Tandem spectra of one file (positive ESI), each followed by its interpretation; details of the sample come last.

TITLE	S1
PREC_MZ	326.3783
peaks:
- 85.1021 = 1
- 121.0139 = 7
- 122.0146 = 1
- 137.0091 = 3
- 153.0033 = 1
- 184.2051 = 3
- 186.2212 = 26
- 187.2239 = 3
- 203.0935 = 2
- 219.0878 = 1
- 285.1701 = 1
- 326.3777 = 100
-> [M]+ of C22H48N; probably Didecyl-dimethylammonium, CCCCCCCCCC[N+](C)(C)CCCCCCCCCC or a near isomer. This scan alone may not settle the call. Retention 7.1 min.
Peaks:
- 326.3777 C22H48N+ (precursor)
- 186.2212 C12H28N+
Ranked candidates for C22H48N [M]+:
- Didecyl-dimethylammonium, CCCCCCCCCC[N+](C)(C)CCCCCCCCCC, p=0.27
- something else, p=0.73

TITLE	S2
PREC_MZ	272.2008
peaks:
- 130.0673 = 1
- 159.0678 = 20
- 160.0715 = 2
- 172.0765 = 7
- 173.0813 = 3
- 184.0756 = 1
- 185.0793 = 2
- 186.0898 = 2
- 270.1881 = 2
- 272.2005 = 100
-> Tentatively 2-Nonylquinolin-4(1h)-One, CCCCCCCCCc1cc(=O)c2ccccc2[nH]1 (C18H25NO, [M+H]+). This scan alone may not settle the call. Retention 6.3 min.
Peaks:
- 272.2005 C18H26NO+ (precursor)
- 172.0765 C11H10NO+
- 159.0678 C10H9NO+•
Ranked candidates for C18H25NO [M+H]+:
- 2-Nonylquinolin-4(1h)-One, CCCCCCCCCc1cc(=O)c2ccccc2[nH]1, p=0.57
- something else, p=0.43

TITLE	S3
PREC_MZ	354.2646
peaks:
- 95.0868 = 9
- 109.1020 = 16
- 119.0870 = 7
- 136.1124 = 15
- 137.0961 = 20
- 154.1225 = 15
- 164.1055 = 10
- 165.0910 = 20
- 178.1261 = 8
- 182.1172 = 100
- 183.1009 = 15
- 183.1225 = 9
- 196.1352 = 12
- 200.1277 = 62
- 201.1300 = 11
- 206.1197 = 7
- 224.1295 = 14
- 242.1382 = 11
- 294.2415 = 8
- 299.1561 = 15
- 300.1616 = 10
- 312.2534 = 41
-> Tentative composition C20H36NO4+. This scan alone may not settle the call. Retention 6.8 min.
Peaks:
- 312.2534 C18H34NO3+ loss of C2H2O
- 224.1295 C12H18NO3+
- 182.1172 C10H16NO2+
- 165.0910 C10H13O2+
- 154.1225 C9H16NO+
- 137.0961 C9H13O+
- 136.1124 C9H14N+
- 109.1020 C8H13+

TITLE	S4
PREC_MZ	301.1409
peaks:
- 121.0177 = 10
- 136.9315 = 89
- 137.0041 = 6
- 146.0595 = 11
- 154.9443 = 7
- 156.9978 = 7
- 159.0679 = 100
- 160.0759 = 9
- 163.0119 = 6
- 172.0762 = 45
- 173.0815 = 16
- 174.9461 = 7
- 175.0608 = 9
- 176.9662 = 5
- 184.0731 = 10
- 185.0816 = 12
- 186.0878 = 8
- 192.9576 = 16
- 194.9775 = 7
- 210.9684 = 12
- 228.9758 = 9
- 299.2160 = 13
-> Composition C16H22NaO4+; not identified further. Another ion of the same compound would help confirm this. Retention 7.2 min.

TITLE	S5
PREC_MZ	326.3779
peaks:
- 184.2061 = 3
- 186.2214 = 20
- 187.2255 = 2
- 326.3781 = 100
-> [M]+ of C22H48N; probably Didecyl-dimethylammonium, CCCCCCCCCC[N+](C)(C)CCCCCCCCCC or a near isomer. Class: Organonitrogen compounds. Retention 6.8 min.
Peaks:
- 326.3781 C22H48N+ (precursor)
- 186.2214 C12H28N+
- 184.2061 C12H26N+
Ranked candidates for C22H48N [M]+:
- Didecyl-dimethylammonium, CCCCCCCCCC[N+](C)(C)CCCCCCCCCC, p=0.81
- something else, p=0.19

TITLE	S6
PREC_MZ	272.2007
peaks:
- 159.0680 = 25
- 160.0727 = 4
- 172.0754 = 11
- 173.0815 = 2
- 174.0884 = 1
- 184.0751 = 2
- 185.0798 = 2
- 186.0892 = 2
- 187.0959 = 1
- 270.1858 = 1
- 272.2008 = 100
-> Tentatively 2-Nonylquinolin-4(1h)-One, CCCCCCCCCc1cc(=O)c2ccccc2[nH]1 (C18H25NO, [M+H]+). Class: Quinolines and derivatives. Retention 6.3 min.
Peaks:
- 272.2008 C18H26NO+ (precursor)
- 172.0754 C11H10NO+
- 159.0680 C10H9NO+•
Ranked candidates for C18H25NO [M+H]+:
- 2-Nonylquinolin-4(1h)-One, CCCCCCCCCc1cc(=O)c2ccccc2[nH]1, p=0.65
- 3-methyl-2-octyl-1H-quinolin-4-one, CCCCCCCCc1[nH]c2ccccc2c(=O)c1C, p=0.04
- something else, p=0.31

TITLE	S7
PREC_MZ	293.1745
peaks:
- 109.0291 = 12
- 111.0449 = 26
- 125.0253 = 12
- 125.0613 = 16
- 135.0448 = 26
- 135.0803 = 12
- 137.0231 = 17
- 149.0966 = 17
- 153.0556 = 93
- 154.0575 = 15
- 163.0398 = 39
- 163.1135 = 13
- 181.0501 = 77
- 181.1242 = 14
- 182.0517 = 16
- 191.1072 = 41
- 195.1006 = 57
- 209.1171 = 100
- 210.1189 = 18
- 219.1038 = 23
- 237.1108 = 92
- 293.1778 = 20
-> C17H25O4+; most likely C17H24O4 as [M+H]+. No structure assigned. Retention 7.0 min.
Peaks:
- 293.1778 C17H25O4+ (precursor)
- 209.1171 C12H17O3+ loss of C5H8O
- 191.1072 C12H15O2+
- 181.0501 C9H9O4+
- 163.0398 C9H7O3+
- 153.0556 C8H9O3+
- 149.0966 C10H13O+
- 137.0231 C7H5O3+
- 135.0803 C9H11O+
- 135.0448 C8H7O2+
- 111.0449 C6H7O2+
- 109.0291 C6H5O2+

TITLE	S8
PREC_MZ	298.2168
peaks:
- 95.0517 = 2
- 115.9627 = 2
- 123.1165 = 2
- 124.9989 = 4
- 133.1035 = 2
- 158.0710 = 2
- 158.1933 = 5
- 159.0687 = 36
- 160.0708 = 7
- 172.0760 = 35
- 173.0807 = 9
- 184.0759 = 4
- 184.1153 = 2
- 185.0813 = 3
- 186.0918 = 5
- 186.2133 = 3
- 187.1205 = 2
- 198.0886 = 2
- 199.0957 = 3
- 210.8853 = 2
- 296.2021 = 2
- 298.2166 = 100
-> C20H28NO+; most likely C20H27NO as [M+H]+. No structure assigned. Class: Quinolines and derivatives. This scan alone may not settle the call. Retention 6.7 min.
Peaks:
- 298.2166 C20H28NO+ (precursor)
- 186.0918 C12H12NO+
- 184.0759 C12H10NO+
- 172.0760 C11H10NO+
- 159.0687 C10H9NO+•
- 123.1165 C9H15+
Ranked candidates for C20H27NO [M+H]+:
- 2-undec-3-enyl-1H-quinolin-4-one, CCCCCCCC=CCCc1cc(=O)c2ccccc2[nH]1, p=0.18
- 3-ethyl-2-non-2-enyl-1H-quinolin-4-one, CCCCCCC=CCc1[nH]c2ccccc2c(=O)c1CC, p=0.12
- 3-ethyl-2-non-1-enyl-1H-quinolin-4-one, CCCCCCCC=Cc1[nH]c2ccccc2c(=O)c1CC, p=0.07
- 2-[(Z)-undec-4-enyl]-1H-quinolin-4-one, CCCCCCC=CCCCc1cc(=O)c2ccccc2[nH]1, p=0.05
- something else, p=0.58

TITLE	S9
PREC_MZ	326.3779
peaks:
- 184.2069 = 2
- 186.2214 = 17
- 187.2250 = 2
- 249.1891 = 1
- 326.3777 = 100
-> [M]+ of C22H48N; probably Didecyl-dimethylammonium, CCCCCCCCCC[N+](C)(C)CCCCCCCCCC or a near isomer. Class: Organonitrogen compounds. Retention 6.7 min.
Peaks:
- 326.3777 C22H48N+ (precursor)
- 186.2214 C12H28N+
- 184.2069 C12H26N+
Ranked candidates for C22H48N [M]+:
- Didecyl-dimethylammonium, CCCCCCCCCC[N+](C)(C)CCCCCCCCCC, p=0.81
- something else, p=0.19

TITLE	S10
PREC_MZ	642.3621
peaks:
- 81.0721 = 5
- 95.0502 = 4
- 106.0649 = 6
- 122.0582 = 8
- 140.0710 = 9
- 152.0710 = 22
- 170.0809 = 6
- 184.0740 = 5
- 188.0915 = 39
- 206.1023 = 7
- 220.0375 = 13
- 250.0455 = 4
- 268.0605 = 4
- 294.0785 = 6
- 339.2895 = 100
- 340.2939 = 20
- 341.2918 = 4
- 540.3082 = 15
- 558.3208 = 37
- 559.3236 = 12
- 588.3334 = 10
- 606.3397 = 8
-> Losses from the precursor: 3 H2O to 588.3334. Fragments with one fitting formula: 152.0710 C8H10NO2+, 140.0710 C7H10NO2+, 106.0649 C7H8N+. Retention 6.5 min.

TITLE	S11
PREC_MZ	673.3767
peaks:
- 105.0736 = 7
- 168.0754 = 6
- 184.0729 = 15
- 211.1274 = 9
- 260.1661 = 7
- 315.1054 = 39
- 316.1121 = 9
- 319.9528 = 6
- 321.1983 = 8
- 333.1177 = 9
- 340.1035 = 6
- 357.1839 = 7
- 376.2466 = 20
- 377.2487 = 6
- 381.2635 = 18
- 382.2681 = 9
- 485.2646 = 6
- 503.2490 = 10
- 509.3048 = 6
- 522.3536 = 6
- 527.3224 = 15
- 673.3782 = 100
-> Losses from the precursor: C6H10O4 to 527.3224. Retention 6.8 min.

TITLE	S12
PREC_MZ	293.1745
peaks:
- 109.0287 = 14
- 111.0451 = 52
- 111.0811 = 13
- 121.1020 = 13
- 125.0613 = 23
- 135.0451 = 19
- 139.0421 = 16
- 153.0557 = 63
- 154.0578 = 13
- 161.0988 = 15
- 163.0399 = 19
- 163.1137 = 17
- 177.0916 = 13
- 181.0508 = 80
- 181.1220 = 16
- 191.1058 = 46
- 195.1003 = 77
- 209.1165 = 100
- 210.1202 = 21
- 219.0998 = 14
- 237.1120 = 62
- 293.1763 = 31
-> C17H25O4+; most likely C17H24O4 as [M+H]+. No structure assigned. Retention 7.0 min.
Peaks:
- 293.1763 C17H25O4+ (precursor)
- 237.1120 C13H17O4+ loss of C4H8
- 181.1220 C11H17O2+
- 181.0508 C9H9O4+
- 177.0916 C11H13O2+
- 163.0399 C9H7O3+
- 153.0557 C8H9O3+
- 135.0451 C8H7O2+
- 121.1020 C9H13+
- 111.0811 C7H11O+
- 111.0451 C6H7O2+
- 109.0287 C6H5O2+

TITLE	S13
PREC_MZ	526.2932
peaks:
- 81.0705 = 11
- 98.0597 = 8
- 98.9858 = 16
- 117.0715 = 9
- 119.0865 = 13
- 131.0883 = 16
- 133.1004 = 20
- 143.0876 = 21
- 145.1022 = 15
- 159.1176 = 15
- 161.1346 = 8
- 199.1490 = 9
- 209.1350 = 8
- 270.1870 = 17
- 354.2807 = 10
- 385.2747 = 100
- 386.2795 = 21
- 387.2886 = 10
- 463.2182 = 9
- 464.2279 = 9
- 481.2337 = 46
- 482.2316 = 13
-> Tentative composition C27H45NO7P+. Class: Glycerophospholipids. Retention 6.3 min.
Peaks:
- 482.2316 C24H37NO7P+ loss of C3H8
- 385.2747 C25H37O3+
- 354.2807 C24H36NO+
- 270.1870 C18H24NO+
- 199.1490 C15H19+
- 159.1176 C12H15+
- 145.1022 C11H13+
- 119.0865 C9H11+
- 98.0597 C5H8NO+
- 81.0705 C6H9+

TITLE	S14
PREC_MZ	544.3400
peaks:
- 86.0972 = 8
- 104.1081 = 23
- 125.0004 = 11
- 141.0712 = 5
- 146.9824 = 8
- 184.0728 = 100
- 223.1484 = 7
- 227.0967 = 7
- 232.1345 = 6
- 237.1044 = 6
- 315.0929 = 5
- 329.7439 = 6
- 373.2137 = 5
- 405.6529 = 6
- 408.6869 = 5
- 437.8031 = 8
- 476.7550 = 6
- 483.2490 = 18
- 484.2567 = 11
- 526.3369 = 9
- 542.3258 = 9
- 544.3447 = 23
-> C28H51NO7P+; most likely C28H50NO7P as [M+H]+. No structure assigned. Class: Glycerophospholipids. Retention 6.4 min.
Peaks:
- 544.3447 C28H51NO7P+ (precursor)
- 373.2137 C19H34O5P+
- 232.1345 C14H18NO2+
- 223.1484 C17H19+
- 184.0728 C9H12O4+•
- 141.0712 C11H9+
- 125.0004 C2H6O4P+
- 104.1081 C5H14NO+
- 86.0972 C5H12N+

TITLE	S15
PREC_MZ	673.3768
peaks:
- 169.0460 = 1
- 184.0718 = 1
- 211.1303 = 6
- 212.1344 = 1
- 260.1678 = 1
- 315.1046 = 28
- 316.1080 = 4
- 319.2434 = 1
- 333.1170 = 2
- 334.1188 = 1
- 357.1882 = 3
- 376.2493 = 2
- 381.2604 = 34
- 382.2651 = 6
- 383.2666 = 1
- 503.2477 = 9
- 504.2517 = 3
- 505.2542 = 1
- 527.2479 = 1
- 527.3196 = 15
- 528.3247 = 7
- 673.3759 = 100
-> Composition C32H58NaO13+; not identified further. Class: Fatty Acyls. Retention 6.7 min.
Peaks:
- 673.3759 C32H58NaO13+ (precursor)
- 527.3196 C26H48NaO9+
- 503.2477 C22H40NaO11+
- 357.1882 C16H30NaO7+
- 333.1170 C12H22NaO9+
- 315.1046 C12H20NaO8+
- 211.1303 C10H20NaO3+

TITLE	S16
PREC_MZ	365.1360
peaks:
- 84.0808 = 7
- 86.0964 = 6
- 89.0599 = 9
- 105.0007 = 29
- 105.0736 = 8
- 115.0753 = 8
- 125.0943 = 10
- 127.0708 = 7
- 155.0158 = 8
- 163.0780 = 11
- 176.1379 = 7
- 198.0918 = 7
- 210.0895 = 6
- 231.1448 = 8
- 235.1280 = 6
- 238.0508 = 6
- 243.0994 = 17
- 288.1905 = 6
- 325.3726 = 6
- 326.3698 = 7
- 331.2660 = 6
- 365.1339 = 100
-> Fragments with one fitting formula: 89.0599 C4H9O2+, 86.0964 C5H12N+, 84.0808 C5H10N+. Retention 7.0 min.

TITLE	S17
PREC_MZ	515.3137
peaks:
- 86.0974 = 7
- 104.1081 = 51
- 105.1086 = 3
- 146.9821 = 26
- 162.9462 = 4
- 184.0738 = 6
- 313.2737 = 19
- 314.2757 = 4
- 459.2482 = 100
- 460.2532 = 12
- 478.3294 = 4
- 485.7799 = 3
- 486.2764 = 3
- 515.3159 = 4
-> Fragments with one fitting formula: 104.1081 C5H14NO+, 86.0974 C5H12N+. Retention 6.6 min.

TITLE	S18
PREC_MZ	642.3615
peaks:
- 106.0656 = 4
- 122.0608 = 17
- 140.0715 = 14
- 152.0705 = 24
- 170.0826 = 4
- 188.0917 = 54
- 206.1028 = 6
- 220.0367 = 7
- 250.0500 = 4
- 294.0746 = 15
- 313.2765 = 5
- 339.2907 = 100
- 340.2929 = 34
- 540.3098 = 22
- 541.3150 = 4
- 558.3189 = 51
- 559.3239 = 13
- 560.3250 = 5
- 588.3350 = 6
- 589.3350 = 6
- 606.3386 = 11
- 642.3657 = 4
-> Fragments with one fitting formula: 140.0715 C7H10NO2+, 122.0608 C7H8NO+. Retention 6.5 min.

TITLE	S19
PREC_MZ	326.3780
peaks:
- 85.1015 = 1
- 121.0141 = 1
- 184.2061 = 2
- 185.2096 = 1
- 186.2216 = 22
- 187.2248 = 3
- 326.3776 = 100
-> [M]+ of C22H48N; probably Didecyl-dimethylammonium, CCCCCCCCCC[N+](C)(C)CCCCCCCCCC or a near isomer. Class: Organonitrogen compounds. Retention 7.0 min.
Peaks:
- 326.3776 C22H48N+ (precursor)
- 186.2216 C12H28N+
- 184.2061 C12H26N+
Ranked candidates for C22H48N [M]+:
- Didecyl-dimethylammonium, CCCCCCCCCC[N+](C)(C)CCCCCCCCCC, p=0.81
- something else, p=0.19

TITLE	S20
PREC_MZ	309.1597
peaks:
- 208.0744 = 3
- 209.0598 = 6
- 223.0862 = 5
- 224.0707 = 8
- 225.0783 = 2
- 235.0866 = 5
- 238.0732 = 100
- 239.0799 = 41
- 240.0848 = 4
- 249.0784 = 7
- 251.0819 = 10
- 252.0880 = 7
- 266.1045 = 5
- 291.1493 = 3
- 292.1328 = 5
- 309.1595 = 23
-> C19H21N2O2+; most likely C19H20N2O2 as [M+H]+. No structure assigned. Retention 7.3 min.

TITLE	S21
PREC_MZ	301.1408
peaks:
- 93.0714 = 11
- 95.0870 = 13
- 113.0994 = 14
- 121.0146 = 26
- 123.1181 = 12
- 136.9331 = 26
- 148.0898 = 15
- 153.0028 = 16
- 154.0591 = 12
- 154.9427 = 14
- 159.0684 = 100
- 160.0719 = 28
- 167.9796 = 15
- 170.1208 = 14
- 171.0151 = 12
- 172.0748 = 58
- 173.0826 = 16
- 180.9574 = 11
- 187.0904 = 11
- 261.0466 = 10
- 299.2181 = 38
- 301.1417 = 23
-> Tentative composition C14H17N6O2+. Retention 7.2 min.

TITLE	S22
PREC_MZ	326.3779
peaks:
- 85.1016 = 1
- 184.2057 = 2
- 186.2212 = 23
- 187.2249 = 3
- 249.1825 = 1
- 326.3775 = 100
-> Composition C22H48N+; not identified further. This scan alone may not settle the call. Retention 6.8 min.

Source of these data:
MS platform: impact
Sample: run type: medium control; setting: static 24-well plate, 37 C; time: 72 h; medium: Romling artificial sputum medium
Study: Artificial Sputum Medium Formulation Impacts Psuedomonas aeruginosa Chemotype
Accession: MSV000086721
